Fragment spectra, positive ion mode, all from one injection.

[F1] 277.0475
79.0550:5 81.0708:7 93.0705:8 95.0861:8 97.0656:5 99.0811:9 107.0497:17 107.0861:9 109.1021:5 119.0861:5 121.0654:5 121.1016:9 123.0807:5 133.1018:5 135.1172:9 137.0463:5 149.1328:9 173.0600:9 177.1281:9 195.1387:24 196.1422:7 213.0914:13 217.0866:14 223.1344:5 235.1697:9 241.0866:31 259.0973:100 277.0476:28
Small ions: 137.0463 C5H5N4O+, 121.1016 C9H13+, 121.0654 C8H9O+, 109.1021 C8H13+, 107.0861 C8H11+, 107.0497 C7H7O+, 99.0811 C6H11O+, 97.0656 C6H9O+, 95.0861 C7H11+, 93.0705 C7H9+, 81.0708 C6H9+. No formula scored well. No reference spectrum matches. Observed at 12.0 min.

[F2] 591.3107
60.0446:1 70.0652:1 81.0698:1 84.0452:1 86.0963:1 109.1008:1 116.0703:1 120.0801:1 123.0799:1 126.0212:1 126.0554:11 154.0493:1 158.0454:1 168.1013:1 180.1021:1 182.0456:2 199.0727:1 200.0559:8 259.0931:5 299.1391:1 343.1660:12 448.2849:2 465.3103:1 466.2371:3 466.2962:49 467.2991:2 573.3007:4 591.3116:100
Small ions: 126.0554 C6H8NO2+. Tentative formulas, best first: C31H47N2O7S+, score 0.50. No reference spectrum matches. Observed at 11.7 min.

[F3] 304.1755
76.0401:100[C2H6NO2+] 81.0706:22[C6H9+] 93.0706:16[C7H9+] 95.0498:14[C6H7O+] 95.0862:29[C7H11+] 107.0861:19[C8H11+ (C6H15NO6 lost)] 109.0652:18[C7H9O+ (C7H17NO5 lost)] 109.1018:22[C8H13+ (C6H13NO6 lost)] 121.1017:18[C9H13+ (C5H13NO6 lost)] 123.0810:15[C8H11O+ (C6H15NO5 lost)] 125.0603:20[C7H9O2+ (C7H17NO4 lost)] 127.0395:37[C6H7O3+ (C8H19NO3 lost)] 133.1016:27[C10H13+ (C4H13NO6 lost)] 143.0707:26[C7H11O3+ (C7H15NO3 lost)] 147.1172:14[C11H15+ (C3H11NO6 lost)] 151.1122:18[C10H15O+ (C4H11NO5 lost)] 165.1278:54[C11H17O+ (C3H9NO5 lost)] 169.0862:18[C9H13O3+ (C5H13NO3 lost)] 174.0554:14 181.1227:15[C11H17O2+ (C3H9NO4 lost)] 191.1072:18[C12H15O2+ (C2H11NO4 lost)] 193.1228:19[C12H17O2+ (C2H9NO4 lost)] 205.1227:20[C13H17O2+ (CH9NO4 lost)] 209.1174:17[C12H17O3+ (C2H9NO3 lost)] 211.1324:22 233.1173:20[C14H17O3+ (H9NO3 lost)] 251.1246:15 269.1572:26
Likely formula C14H25NO6 ([M+H]+, ion C14H26NO6+). Observed at 11.3 min.

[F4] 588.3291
84.0815:1 86.0971:2 116.0711:1 124.0761:2 126.0917:1 132.0813:2 138.0913:1 148.0760:50[C9H10NO+] 149.0826:1 166.0866:100[C9H12NO2+] 167.0907:2 168.1023:1 178.0867:1 187.1441:2 194.0817:36[C10H12NO3+] 215.1396:2 231.1494:3 240.1228:1 259.1447:2 271.0612:6[C15H11O5+] 273.1604:69[C16H21N2O2+] 274.1640:2 283.1451:2 291.1710:10[C16H23N2O3+] 301.1554:54[C17H21N2O3+] 302.1588:2 319.1661:18[C17H23N2O4+]
Likely formula C31H45N3O8 ([M+H]+, ion C31H46N3O8+). Observed at 11.3 min.

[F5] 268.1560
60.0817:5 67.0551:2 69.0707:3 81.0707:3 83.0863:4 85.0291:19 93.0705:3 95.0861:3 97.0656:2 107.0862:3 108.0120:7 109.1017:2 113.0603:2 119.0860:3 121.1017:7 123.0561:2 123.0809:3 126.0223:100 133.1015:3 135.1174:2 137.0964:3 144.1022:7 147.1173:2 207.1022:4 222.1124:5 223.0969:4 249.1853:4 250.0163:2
Small ions: 121.1017 C9H13+, 85.0291 C4H5O2+, 60.0817 C3H10N+. Often a marker: 85.0291 (the acylcarnitine marker); isomers are possible. No formula scored well. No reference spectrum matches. Observed at 12.0 min.

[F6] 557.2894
60.0817:34[C3H10N+] 85.0291:95[C4H5O2+] 91.0548:11[C7H7+] 93.0706:13[C7H9+] 105.0704:11[C8H9+] 107.0861:10[C8H11+] 119.0860:24[C9H11+] 126.0224:68[C2H8NO3S+] 131.0858:13[C10H11+] 133.1017:18[C10H13+] 143.0855:10[C11H11+] 144.1023:51[C7H14NO2+] 145.1016:19[C11H13+] 149.0963:10[C10H13O+] 157.0502:12[C7H9O4+] 161.0965:14[C11H13O+] 162.1129:13[C7H16NO3+] 169.1015:17[C13H13+] 187.1123:23[C13H15O+] 211.1491:12[C16H19+] 225.1642:10[C17H21+] 235.1489:11 253.1595:11 255.0657:36 271.1698:11[C18H23O2+] 431.2922:28[C25H39N2O4+ (C2H6O4S lost)] 432.2756:100[C25H38NO5+ (C2H7NO3S lost)] 557.2906:43[C27H45N2O8S+ (precursor)]
Ion formula probably C27H45N2O8S+. Observed at 12.0 min.
Possible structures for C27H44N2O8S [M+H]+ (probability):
C[N+](C)(C)CC(CC(=O)[O-])OC(=O)CCCCC=CCC=CCC=CCC=CCC(=O)NCCS(=O)(=O)O (in silico), p=12%
none of these, p=88%

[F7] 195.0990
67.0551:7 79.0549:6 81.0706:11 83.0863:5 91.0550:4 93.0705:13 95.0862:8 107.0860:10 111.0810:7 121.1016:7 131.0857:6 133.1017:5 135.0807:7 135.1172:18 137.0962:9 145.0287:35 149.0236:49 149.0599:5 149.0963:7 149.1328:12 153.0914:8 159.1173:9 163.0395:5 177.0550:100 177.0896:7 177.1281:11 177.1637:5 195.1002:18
Ion formula C9H16NaO3+; adduct and structure open. This ion alone may not settle the call. Much of the strong signal is not assigned to this ion. Observed at 12.1 min.

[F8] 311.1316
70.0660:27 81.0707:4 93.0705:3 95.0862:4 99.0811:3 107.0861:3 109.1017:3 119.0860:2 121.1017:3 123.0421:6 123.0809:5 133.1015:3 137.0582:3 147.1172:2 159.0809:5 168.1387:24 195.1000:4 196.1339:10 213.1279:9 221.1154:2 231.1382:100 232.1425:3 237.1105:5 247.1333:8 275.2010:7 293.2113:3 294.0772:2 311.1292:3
Small ions: 123.0809 C8H11O+, 70.0660 C4H8N+. Often a marker: 70.0660 (proline immonium); isomers are possible. No formula scored well. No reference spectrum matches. Observed at 11.8 min.

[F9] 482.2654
107.0490:1 113.1079:2 114.0918:3 119.0495:2 147.0443:47[C9H7O2+] 206.1179:57[C12H16NO2+] 207.1211:1 277.1917:4 318.2183:17[C18H28N3O2+ (C9H8O3 lost)] 319.1985:2 336.2285:100[C18H30N3O3+ (C9H6O2 lost)] 337.2320:4
Likely formula C27H35N3O5 ([M+H]+, ion C27H36N3O5+). Observed at 11.0 min.
Possible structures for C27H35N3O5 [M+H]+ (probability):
CC(=O)NCCCCN(CCCNC(=O)CCc1ccc(O)cc1)C(=O)C=Cc1ccc(O)cc1 (in silico), p=16%
none of these, p=84%

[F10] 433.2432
81.0706:7[C6H9+] 86.0971:4 93.0705:5[C7H9+] 95.0862:10[C7H11+] 97.0654:7[C6H9O+] 98.9848:5 99.0447:5[C5H7O2+] 105.0705:7[C8H9+] 107.0861:21[C8H11+] 109.1016:4[C8H13+] 113.0600:6[C6H9O2+] 120.0658:5 121.1016:8[C9H13+] 123.0810:5[C8H11O+] 124.0397:11 125.0964:9[C8H13O+] 135.1172:6[C10H15+] 145.1017:5[C11H13+] 148.0609:5 163.1120:26[C11H15O+] 167.1070:15[C10H15O2+] 169.0863:100[C9H13O3+] 181.1228:26[C11H17O2+] 185.1176:7[C10H17O3+] 189.1125:11[C9H17O4+] 191.1072:13[C12H15O2+] 209.1176:14[C12H17O3+] 227.1281:30[C12H19O4+]
Likely formula C21H36O9 ([M+H]+, ion C21H37O9+). Observed at 11.2 min.

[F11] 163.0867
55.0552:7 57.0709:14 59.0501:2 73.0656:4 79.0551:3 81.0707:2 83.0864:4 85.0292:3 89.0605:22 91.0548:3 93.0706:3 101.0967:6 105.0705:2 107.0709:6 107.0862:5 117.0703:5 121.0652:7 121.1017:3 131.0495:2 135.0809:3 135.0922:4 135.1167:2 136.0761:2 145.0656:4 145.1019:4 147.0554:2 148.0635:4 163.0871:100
Ion formula probably C9H11N2O+. Observed at 12.2 min.

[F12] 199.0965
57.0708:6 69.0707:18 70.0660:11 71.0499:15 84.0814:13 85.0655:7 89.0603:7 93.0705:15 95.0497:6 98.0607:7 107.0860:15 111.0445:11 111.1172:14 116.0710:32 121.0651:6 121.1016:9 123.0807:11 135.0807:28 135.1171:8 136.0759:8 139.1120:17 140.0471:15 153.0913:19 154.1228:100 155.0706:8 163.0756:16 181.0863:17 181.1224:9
Precursor loses H2O to 181.0863, 2 H2O to 163.0756, CH2O2 to 153.0913, CH2O2 + H2O to 135.0807. Small ions: 121.1016 C9H13+, 111.1172 C8H15+, 111.0445 C6H7O2+, 107.0860 C8H11+, 95.0497 C6H7O+, 93.0705 C7H9+, 89.0603 C4H9O2+, 85.0655 C5H9O+, 71.0499 C4H7O+, 70.0660 C4H8N+, 69.0707 C5H9+, 57.0708 C4H9+. No formula scored well. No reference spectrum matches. Observed at 11.1 min.

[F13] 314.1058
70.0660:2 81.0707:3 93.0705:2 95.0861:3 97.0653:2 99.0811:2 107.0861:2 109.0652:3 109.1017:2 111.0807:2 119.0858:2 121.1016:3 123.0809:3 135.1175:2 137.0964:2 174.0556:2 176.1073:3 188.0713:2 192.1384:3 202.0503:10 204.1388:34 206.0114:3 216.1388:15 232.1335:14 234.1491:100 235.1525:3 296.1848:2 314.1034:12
Precursor loses SO3 to 234.1491. Tentative formulas, best first: C14H20NO5S+, score 0.76. The first would be C14H19NO5S as [M+H]+. Assuming C14H20NO5S+: fragments: 234.1491 C14H20NO2+, 232.1335 C14H18NO2+, 216.1388 C14H18NO+, 204.1388 C13H18NO+, 202.0503 C11H8NO3+. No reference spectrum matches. Observed at 11.6 min.

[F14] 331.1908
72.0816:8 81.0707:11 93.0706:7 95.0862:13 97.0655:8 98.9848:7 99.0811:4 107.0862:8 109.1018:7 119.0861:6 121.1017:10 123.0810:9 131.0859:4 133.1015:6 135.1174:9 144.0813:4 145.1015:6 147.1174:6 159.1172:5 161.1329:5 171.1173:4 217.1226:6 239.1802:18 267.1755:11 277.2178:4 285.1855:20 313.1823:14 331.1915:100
Precursor loses H2O to 313.1823, CH2O2 to 285.1855, CH2O2 + H2O to 267.1755. Small ions: 171.1173 C13H15+, 161.1329 C12H17+, 159.1172 C12H15+, 147.1174 C11H15+, 145.1015 C11H13+, 144.0813 C10H10N+, 135.1174 C10H15+, 133.1015 C10H13+, 131.0859 C10H11+, 123.0810 C8H11O+, 121.1017 C9H13+, 119.0861 C9H11+, 109.1018 C8H13+, 107.0862 C8H11+, 99.0811 C6H11O+, 97.0655 C6H9O+, 95.0862 C7H11+, 93.0706 C7H9+, 81.0707 C6H9+, 72.0816 C4H10N+. No formula scored well. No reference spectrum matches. Observed at 11.8 min.

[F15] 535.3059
60.0818:20[C3H10N+] 81.0707:5[C6H9+] 83.0863:8[C6H11+] 85.0292:28[C4H5O2+] 107.0861:6[C8H11+] 121.1017:22[C9H13+] 126.0224:51[C2H8NO3S+] 133.1016:9[C10H13+] 135.1172:10[C10H15+] 137.0965:14[C9H13O+] 144.1024:29[C7H14NO2+] 147.1172:7[C11H15+] 149.0967:5[C10H13O+] 151.1121:6[C10H15O+] 153.0913:5[C9H13O2+] 162.1128:7[C7H16NO3+] 203.1803:7[C15H23+] 213.1644:12[C16H21+] 231.1750:13[C16H23O+] 249.1855:50[C16H25O2+] 255.0658:9 333.2067:5 351.2177:8[C20H31O5+ (C5H16N2O3S lost)] 356.1891:5[C18H30NO4S+ (C7H17NO4 lost)] 374.2005:8[C18H32NO5S+ (C7H15NO3 lost)] 409.3075:21[C23H41N2O4+ (C2H6O4S lost)] 410.2912:100[C23H40NO5+ (C2H7NO3S lost)] 535.3066:42[C25H47N2O8S+ (precursor)]
Likely formula C25H46N2O8S ([M+H]+, ion C25H47N2O8S+). Observed at 12.0 min.
Possible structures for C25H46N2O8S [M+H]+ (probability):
C[N+](C)(C)CC(CC(=O)[O-])OC(=O)CCCCCCCC=CCCCCCC(=O)NCCS(=O)(=O)O (in silico), p=18%
none of these, p=82%

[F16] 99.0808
53.0032:17 53.0397:9[C4H5+ (C2H6O lost)] 53.9984:1 55.0187:2 55.0552:18[C4H7+ (C2H4O lost)] 56.9658:14 57.0344:14[C3H5O+ (C3H6 lost)] 57.0456:4 57.0707:3 58.0660:3 59.0501:4 67.9902:3 70.0135:3 71.0500:83[C4H7O+ (C2H4 lost)] 71.0864:19[C5H11+ (CO lost)] 72.0451:1 72.9380:3 77.9996:5 79.0185:8 79.0550:35 81.0343:8 81.0707:100[C6H9+ (H2O lost)] 82.0739:1 87.0047:19 88.0049:8 88.0237:3 97.0099:4 99.0811:38[C6H11O+ (precursor)]
Likely formula C6H10O ([M+H]+, ion C6H11O+). Class: Organooxygen compounds. Observed at 11.6 min.
Possible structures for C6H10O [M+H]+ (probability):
Methylpentynol, C#CC(C)(O)CC, p=11%
4-hexen-3-one, CC=CC(=O)CC, p=4%
1-cyclobutylethanone, CC(=O)C1CCC1, p=4%
none of these, p=81%

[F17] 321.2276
55.0552:12[C4H7+] 69.0708:2 73.0656:79[C4H9O+] 81.0707:5[C6H9+] 83.0864:2 87.0448:100[C4H7O2+] 93.0706:3 95.0497:4 95.0862:6[C7H11+] 97.0656:2 99.0449:2 99.0812:2 105.0706:2 107.0863:4 109.0656:3 109.1017:4[C8H13+] 111.0445:2 119.0858:2 121.1016:3 123.0809:2 123.1174:2 126.0923:2 133.1015:2 137.0965:2 150.0918:2 168.1022:3 178.0870:2 239.0905:2
Likely formula C16H32O6 ([M+H]+, ion C16H33O6+). Observed at 11.8 min.

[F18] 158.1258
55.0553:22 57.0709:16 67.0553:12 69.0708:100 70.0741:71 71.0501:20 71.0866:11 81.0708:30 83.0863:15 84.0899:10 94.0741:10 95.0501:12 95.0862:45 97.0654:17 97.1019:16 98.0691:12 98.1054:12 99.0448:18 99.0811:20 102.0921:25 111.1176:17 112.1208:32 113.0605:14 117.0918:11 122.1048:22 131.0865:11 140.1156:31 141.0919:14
Likely formula C9H16O2 ([M+H]+, ion C9H17O2+). What was isolated is the M+1 isotope of that ion. Observed at 12.0 min.

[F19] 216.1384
69.0708:3[C5H9+ (C9H9NO lost)] 81.0707:3[C6H9+ (C8H9NO lost)] 83.0499:2 89.0606:2 93.0705:2[C7H9+ (C7H9NO lost)] 95.0862:4[C7H11+ (C7H7NO lost)] 97.0655:3[C6H9O+ (C8H9N lost)] 101.0603:2 109.1018:3[C8H13+ (C6H5NO lost)] 111.0446:9 111.0808:1 121.1016:5[C9H13+ (C5H5NO lost)] 123.0809:2[C8H11O+ (C6H7N lost)] 129.0552:2 139.0758:2 139.1121:6[C9H15O+ (C5H3N lost)] 155.0707:11 155.1071:3 157.1226:1 172.0763:5[C11H10NO+ (C3H8 lost)] 173.0814:15 181.1222:2 188.1076:3[C12H14NO+ (C2H4 lost)] 198.0560:2 198.1495:4 199.0971:5 201.1154:45[C13H15NO+•] 216.1388:100[C14H18NO+ (precursor)]
Ion formula probably C14H18NO+. The call may need more than this one scan. Observed at 11.4 min.

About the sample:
Species: Mus musculus
Instrument: Q-Exactive
Study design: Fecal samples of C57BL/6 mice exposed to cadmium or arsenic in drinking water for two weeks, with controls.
Strain: C57BL/6
Medium: drinking water
Time: 2 weeks exposure
Method: nanoLC Q-Exactive positive DDA
Material: feces
Study: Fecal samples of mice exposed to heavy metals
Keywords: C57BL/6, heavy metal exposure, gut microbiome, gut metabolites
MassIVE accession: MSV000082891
